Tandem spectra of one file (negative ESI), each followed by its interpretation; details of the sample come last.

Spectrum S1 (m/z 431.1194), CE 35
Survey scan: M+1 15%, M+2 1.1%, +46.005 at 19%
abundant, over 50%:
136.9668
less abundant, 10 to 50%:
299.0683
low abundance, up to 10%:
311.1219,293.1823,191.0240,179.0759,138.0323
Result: Composition C18H23O12-; not identified further. A better scan would help confirm this. Some main peaks are unassigned, so the spectrum may be mixed. It comes off at 31.2 min.

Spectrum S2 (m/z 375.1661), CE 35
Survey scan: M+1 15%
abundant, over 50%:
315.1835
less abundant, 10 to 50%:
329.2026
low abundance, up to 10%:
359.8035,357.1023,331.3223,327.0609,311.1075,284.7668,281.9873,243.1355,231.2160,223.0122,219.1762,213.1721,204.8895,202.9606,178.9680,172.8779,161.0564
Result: Tentative composition C17H27O9-. Another ion of the same compound would help confirm this. It comes off at 31.2 min.

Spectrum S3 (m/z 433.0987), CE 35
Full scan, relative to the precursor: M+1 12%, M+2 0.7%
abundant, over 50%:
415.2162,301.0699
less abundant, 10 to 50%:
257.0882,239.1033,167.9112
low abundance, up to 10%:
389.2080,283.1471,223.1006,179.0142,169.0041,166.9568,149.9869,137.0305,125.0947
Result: Composition C17H21O13-; not identified further. A better scan would help confirm this. It comes off at 31.3 min.

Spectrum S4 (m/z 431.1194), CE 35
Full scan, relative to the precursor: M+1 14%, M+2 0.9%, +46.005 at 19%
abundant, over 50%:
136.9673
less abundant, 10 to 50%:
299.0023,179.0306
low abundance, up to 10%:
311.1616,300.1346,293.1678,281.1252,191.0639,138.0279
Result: Composition C18H23O12-; not identified further. A better scan would help confirm this. Some main peaks are unassigned, so the spectrum may be mixed. It comes off at 31.2 min.

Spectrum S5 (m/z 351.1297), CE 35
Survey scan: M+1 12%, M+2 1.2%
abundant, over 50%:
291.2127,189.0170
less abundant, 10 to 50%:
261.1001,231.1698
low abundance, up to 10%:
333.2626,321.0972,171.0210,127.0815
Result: Composition C14H23O10-; not identified further. A better scan would help confirm this. Some main peaks are unassigned, so the spectrum may be mixed. It comes off at 31.2 min.

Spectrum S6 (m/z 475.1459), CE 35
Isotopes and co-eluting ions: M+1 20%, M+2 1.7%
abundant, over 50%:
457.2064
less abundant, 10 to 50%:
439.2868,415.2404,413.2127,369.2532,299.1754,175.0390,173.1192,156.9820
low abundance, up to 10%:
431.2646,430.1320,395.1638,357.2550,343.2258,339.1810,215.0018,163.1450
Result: Composition C20H27O13-; not identified further. A better scan would help confirm this. Some main peaks are unassigned, so the spectrum may be mixed. It comes off at 31.3 min.

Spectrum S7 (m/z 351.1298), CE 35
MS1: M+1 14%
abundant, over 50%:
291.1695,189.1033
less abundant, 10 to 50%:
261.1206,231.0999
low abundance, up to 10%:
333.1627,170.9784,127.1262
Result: Composition C14H23O10-; not identified further. A better scan would help confirm this. Some main peaks are unassigned, so the spectrum may be mixed. It comes off at 31.1 min.

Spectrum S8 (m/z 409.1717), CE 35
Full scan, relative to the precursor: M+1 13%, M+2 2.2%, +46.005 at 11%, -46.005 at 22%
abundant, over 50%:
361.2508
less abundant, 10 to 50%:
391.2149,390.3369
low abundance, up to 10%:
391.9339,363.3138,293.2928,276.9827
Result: Tentative composition C17H29O11-. A better scan would help confirm this. Some main peaks are unassigned, so the spectrum may be mixed. It comes off at 31.1 min.

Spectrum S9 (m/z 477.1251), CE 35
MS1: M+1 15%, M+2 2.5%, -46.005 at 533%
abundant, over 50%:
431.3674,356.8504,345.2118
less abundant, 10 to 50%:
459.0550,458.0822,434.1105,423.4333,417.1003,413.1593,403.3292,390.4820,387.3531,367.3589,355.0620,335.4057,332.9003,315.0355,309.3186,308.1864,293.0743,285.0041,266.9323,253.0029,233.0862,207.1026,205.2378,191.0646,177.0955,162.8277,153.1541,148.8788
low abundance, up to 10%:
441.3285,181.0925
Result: Composition C19H25O14-; not identified further. Another ion of the same compound would help confirm this. Some main peaks are unassigned, so the spectrum may be mixed. It comes off at 31.1 min.

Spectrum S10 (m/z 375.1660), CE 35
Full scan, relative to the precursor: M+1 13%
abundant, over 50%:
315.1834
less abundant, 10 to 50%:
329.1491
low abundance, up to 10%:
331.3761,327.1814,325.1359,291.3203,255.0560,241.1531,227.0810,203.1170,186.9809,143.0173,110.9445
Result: Tentative composition C17H27O9-. Another ion of the same compound would help confirm this. It comes off at 31.3 min.

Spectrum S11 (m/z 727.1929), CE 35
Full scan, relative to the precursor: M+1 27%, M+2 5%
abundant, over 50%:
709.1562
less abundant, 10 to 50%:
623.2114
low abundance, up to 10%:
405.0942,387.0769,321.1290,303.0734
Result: Ranked ion formulas (unconfirmed): C22H40N4O21P- (score 0.32, explains 91%). It comes off at 31.3 min.

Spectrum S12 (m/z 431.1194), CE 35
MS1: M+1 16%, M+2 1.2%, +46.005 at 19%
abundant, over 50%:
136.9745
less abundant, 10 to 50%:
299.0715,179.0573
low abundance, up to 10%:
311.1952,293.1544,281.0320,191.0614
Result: Composition C18H23O12-; not identified further. A better scan would help confirm this. Some main peaks are unassigned, so the spectrum may be mixed. It comes off at 31.1 min.

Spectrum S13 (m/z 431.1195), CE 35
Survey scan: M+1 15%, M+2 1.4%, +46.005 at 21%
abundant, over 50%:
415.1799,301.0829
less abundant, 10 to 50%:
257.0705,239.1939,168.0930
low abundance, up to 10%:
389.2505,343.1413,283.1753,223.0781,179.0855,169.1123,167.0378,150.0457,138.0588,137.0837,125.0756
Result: Composition C18H23O12-; not identified further. A better scan would help confirm this. Some main peaks are unassigned, so the spectrum may be mixed. It comes off at 31.3 min.

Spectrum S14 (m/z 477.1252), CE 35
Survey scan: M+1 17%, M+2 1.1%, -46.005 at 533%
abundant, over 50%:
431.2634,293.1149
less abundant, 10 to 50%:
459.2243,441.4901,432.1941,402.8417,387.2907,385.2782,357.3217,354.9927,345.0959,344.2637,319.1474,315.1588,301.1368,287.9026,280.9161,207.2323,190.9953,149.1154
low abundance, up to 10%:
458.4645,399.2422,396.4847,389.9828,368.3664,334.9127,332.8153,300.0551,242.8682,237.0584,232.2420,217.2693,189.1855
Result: Composition C19H25O14-; not identified further. Another ion of the same compound would help confirm this. Some main peaks are unassigned, so the spectrum may be mixed. It comes off at 31.1 min.

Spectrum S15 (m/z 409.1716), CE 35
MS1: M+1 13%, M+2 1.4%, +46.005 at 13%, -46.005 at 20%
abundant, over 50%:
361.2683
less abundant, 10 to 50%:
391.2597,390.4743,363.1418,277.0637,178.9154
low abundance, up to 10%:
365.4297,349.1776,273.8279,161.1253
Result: Tentative composition C17H29O11-. A better scan would help confirm this. Some main peaks are unassigned, so the spectrum may be mixed. It comes off at 31.2 min.

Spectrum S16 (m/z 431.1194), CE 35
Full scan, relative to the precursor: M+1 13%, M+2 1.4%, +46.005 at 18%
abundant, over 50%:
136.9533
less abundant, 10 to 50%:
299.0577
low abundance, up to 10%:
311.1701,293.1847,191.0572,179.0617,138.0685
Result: Composition C18H23O12-; not identified further. A better scan would help confirm this. Some main peaks are unassigned, so the spectrum may be mixed. It comes off at 31.2 min.

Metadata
Listed for the study as a whole: Petroselinum crispum, blank sample
Instrument: LTQ-FT (Thermo Fisher Scientific)
Sample: organism: Petroselinum crispum; tissue: shoot; treatment: greenhouse grown, 34S labeled; cultivar: Paramount
Data set: LC-MS analysis of parsley
